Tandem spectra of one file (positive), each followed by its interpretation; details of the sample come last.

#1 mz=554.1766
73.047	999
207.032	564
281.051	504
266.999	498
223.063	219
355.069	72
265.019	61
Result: Likely siloxane background ion. (p = 0.95). RT 5.3 min.

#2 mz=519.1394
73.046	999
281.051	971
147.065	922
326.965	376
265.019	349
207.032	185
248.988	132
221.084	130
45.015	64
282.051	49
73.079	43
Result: Likely siloxane background ion. (p = 0.95). RT 5.3 min.

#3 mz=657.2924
625.265	999	C35H37N4O7+ (CH4O lost)
613.302	568	C35H41N4O6+ (CO2 lost)
657.291	305	C36H41N4O8+ (precursor)
597.270	230	C34H37N4O6+ (C2H4O2 lost)
581.276	100	C34H37N4O5+ (C2H4O3 lost)
626.268	91
614.304	57
537.249	44
Result: Best ion formula, uncertain: C36H41N4O8+. This scan alone may not settle the call. (p = 0.69). RT 5.4 min.

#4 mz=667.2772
667.275	999	C37H39N4O8+ (precursor)
635.249	524	C36H35N4O7+ (CH4O lost)
549.249	225
593.240	72	C34H33N4O6+ (C3H6O2 lost)
608.261	42
607.256	35	C35H35N4O6+ (C2H4O2 lost)
636.254	24
606.280	23
Result: Ion C37H39N4O8+, likely [M+H]+ of C37H38N4O8; structure open. Likely class: Tetrapyrroles and derivatives. (p = 0.79). RT 5.4 min.

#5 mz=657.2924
625.266	999	C35H37N4O7+ (CH4O lost)
613.303	680	C35H41N4O6+ (CO2 lost)
657.291	371	C36H41N4O8+ (precursor)
597.270	289	C34H37N4O6+ (C2H4O2 lost)
626.268	117
581.275	53	C34H37N4O5+ (C2H4O3 lost)
537.247	49
553.282	49	C33H37N4O4+ (C3H4O4 lost)
Result: Best ion formula, uncertain: C36H41N4O8+. This scan alone may not settle the call. (p = 0.70). RT 5.5 min.

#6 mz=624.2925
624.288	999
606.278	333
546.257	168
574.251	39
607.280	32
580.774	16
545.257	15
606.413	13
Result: Losses from the precursor: H2O to 606.278. Formula candidates: C33H42N3O9+ (score 0.14, explains 73%). RT 5.6 min.

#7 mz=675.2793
587.262	999
588.270	702
565.278	368
584.238	283
573.246	235
529.256	210
643.252	150	C36H36N4NaO6+ (CH4O lost)
600.235	147	C36H35NNaO6+ (CH5N3O lost)
615.259	143
555.239	140
660.258	113	C36H37N4NaO7+•
583.235	110
555.206	90	C30H32N2NaO7+ (C7H8N2 lost)
426.184	79
82.073	79
585.237	78
511.214	75
530.229	68
591.226	64
539.159	61
502.218	60
476.161	58
Result: Ion C37H40N4NaO7+, likely [M+Na]+ of C37H40N4O7; structure open. This scan alone may not settle the call. (p = 0.79). RT 5.8 min.
Chance of each structure for C37H40N4O7 [M+Na]+: C=Cc1c(C)c2cc3nc(c(C(=O)C(=O)OC)c4[nH]c(cc5nc(cc1[nH]2)C(C)=C5CC)c(C)c4C(=O)OC)C(CCC(=O)OC)C3C 0.25; C=Cc1c(C)c2cc3nc(c4c5nc(cc6[nH]c(cc1[nH]2)c(C)c6CC)C(C)=C5C(=O)OC4(OC)C(=O)OC)C(CCC(=O)OC)C3C 0.11; something else 0.64

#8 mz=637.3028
637.302	999	C37H41N4O6+ (precursor)
605.276	292	C36H37N4O5+ (CH4O lost)
545.255	112	C34H33N4O3+ (C3H8O3 lost)
573.249	26	C35H33N4O4+ (C2H8O2 lost)
606.278	22
Result: Ion C37H41N4O6+, likely [M+H]+ of C37H40N4O6; structure open. Likely class: Tetrapyrroles and derivatives. (p = 0.78). RT 5.9 min.
Chance of each structure for C37H40N4O6 [M+H]+: C=Cc1c2[nH]c(c1C)C=C1NC(=C3c4[nH]c(c(C)c4C(=O)C3C(=O)OC)C=c3[nH]c(c(C=O)c3CC)=C2)C(CCC(=O)OCC)C1C 0.08; C=Cc1c(C)c2cc3nc(c(CC(=O)OC)c4nc(cc5[nH]c(cc1[nH]2)c(C)c5CC)C(C)=C4C(=O)OC)C(CCC(=O)OC)=C3C (in silico) 0.08; something else 0.84

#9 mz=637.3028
637.303	999	C37H41N4O6+ (precursor)
605.277	329	C36H37N4O5+ (CH4O lost)
545.255	107	C34H33N4O3+ (C3H8O3 lost)
573.250	27	C35H33N4O4+ (C2H8O2 lost)
606.279	21
Result: Ion C37H41N4O6+, likely [M+H]+ of C37H40N4O6; structure open. Likely class: Tetrapyrroles and derivatives. (p = 0.78). RT 5.9 min.
Chance of each structure for C37H40N4O6 [M+H]+: C=Cc1c2[nH]c(c1C)C=C1NC(=C3c4[nH]c(c(C)c4C(=O)C3C(=O)OC)C=c3[nH]c(c(C=O)c3CC)=C2)C(CCC(=O)OCC)C1C 0.08; C=Cc1c(C)c2cc3nc(c(CC(=O)OC)c4nc(cc5[nH]c(cc1[nH]2)c(C)c5CC)C(C)=C4C(=O)OC)C(CCC(=O)OC)=C3C (in silico) 0.08; something else 0.84

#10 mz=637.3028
545.255	999	C34H33N4O3+ (C3H8O3 lost)
573.251	275	C35H33N4O4+ (C2H8O2 lost)
546.259	130
503.246	112	C32H31N4O2+ (C5H10O4 lost)
486.204	107
605.277	104	C36H37N4O5+ (CH4O lost)
535.268	102	C33H35N4O3+ (C4H6O3 lost)
637.301	95	C37H41N4O6+ (precursor)
224.130	76
458.242	70	C28H32N3O3+ (C9H9NO3 lost)
559.232	63	C34H31N4O4+ (C3H10O2 lost)
476.217	62
485.232	61
475.210	60
577.283	57	C35H37N4O4+ (C2H4O2 lost)
549.249	44	C33H33N4O4+ (C4H8O2 lost)
381.147	43	C26H21O3+
545.219	41
462.200	41	C26H28N3O5+ (C11H13NO lost)
252.124	40
563.268	40
Result: Best ion formula, uncertain: C37H41N4O6+. Likely class: Tetrapyrroles and derivatives. (p = 0.58). RT 5.9 min.
Chance of each structure for C37H40N4O6 [M+H]+: C=Cc1c(C)c2cc3[nH]c(cc4nc(c(CC(=O)OC)c5nc(cc1[nH]2)C(C)=C5C(=O)OC)C(CCC(=O)OC)C4C)c(C)c3C=C 0.19; C=Cc1c2[nH]c(c1C)C=C1NC(=C3c4[nH]c(c(C)c4C(=O)C3C(=O)OC)C=c3[nH]c(c(C=O)c3CC)=C2)C(CCC(=O)OCC)C1C 0.08; C=Cc1c(C)c2cc3nc(c(CC(=O)OC)c4nc(cc5[nH]c(cc1[nH]2)c(C)c5CC)C(C)=C4C(=O)OC)C(=CCC(=O)OC)C3C 0.07; C=Cc1c(C)c2cc3nc(c(CCC(=O)OC)c4nc(cc5[nH]c(cc1[nH]2)c(C)c5CC)C(C)=C4C(=O)OC)C(CCC(=O)O)=C3C 0.07; something else 0.59

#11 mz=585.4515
585.454	999	C37H61O5+ (precursor)
567.444	155
307.229	119
335.258	72	C21H35O3+
493.406	52	C34H53O2+ (C3H8O3 lost)
309.242	52	C19H33O3+
233.191	49	C16H25O+
147.116	40	C11H15+
135.117	38	C10H15+
259.205	36	C18H27O+
337.276	34
81.069	34	C6H9+
133.102	33	C10H13+
145.102	32
231.174	30	C16H23O+
261.221	30	C18H29O+
215.180	29	C16H23+
109.101	28	C8H13+
333.244	26
501.355	25	C31H49O5+ (C6H12 lost)
107.085	24	C8H11+
189.164	23	C14H21+
Result: Composition C37H61O5+; not identified further. Likely class: Glycerolipids. (p = 0.99). RT 6.0 min.

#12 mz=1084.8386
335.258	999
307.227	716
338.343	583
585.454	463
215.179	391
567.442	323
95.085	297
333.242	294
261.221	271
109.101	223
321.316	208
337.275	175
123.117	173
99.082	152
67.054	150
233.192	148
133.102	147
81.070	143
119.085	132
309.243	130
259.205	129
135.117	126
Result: Small ions: 135.117 C10H15+, 123.117 C9H15+, 119.085 C9H11+, 109.101 C8H13+, 95.085 C7H11+, 81.070 C6H9+, 67.054 C5H7+. RT 6.0 min.

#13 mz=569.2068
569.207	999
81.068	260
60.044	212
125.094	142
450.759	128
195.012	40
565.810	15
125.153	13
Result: Best ion formula, uncertain: C30H34ClN2O7+. This scan alone may not settle the call. RT 6.2 min.

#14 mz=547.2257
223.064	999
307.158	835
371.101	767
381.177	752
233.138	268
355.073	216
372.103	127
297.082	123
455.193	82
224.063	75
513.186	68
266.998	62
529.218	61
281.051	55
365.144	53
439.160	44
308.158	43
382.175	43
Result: Formula candidates: C31H35N2O5S+ (score 0.16, explains 95%). RT 6.2 min.

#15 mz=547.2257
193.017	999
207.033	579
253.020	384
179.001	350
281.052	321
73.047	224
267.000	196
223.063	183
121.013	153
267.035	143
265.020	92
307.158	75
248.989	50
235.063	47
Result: Likely siloxane background ion. (p = 0.95). RT 6.2 min.

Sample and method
Source: Thapsia garganica
Preparation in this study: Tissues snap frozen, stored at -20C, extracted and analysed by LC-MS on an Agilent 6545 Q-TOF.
Study: Thapsia Chemical Defense
Tags: Thapsia, Chemical defense, Thapsigargin, Nortrilobolide
